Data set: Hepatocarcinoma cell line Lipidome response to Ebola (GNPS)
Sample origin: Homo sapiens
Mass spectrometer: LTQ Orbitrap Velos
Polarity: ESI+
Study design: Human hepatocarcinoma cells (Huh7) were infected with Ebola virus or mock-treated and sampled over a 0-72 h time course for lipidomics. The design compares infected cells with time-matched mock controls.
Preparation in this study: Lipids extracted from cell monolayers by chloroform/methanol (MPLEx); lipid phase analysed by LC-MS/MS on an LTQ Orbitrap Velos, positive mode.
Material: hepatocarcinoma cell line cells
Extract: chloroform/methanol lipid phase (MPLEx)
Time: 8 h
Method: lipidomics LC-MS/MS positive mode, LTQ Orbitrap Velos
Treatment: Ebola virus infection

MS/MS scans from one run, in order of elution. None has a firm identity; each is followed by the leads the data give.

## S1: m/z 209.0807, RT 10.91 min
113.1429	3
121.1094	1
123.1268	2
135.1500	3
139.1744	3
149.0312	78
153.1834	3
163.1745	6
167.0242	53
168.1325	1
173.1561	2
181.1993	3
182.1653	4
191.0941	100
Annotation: Tentative composition C11H13O4+. This scan alone may not settle the call. Some main peaks are unassigned, so the spectrum may be mixed.

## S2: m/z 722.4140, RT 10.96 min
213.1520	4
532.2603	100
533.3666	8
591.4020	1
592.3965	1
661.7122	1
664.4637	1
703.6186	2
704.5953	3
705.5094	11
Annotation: Tentative composition C42H57N3NaO6+. This scan alone may not settle the call. Estimated probability 0.63.
Peak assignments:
  532.2603 C34H37NaO4+•
Candidates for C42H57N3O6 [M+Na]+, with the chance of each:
  Antioxidant TH-1790, Cc1cc(C(C)(C)C)c(O)c(C)c1Cn1c(=O)n(Cc2c(C)cc(C(C)(C)C)c(O)c2C)c(=O)n(Cc2c(C)cc(C(C)(C)C)c(O)c2C)c1=O: 0.30
  something else: 0.70

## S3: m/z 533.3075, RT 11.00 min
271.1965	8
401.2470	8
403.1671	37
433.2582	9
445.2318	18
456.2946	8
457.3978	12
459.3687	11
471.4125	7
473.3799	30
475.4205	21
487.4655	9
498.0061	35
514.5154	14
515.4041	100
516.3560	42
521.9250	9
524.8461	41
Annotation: Tentative composition C30H45O8+. This scan alone may not settle the call. Some main peaks are unassigned, so the spectrum may be mixed.
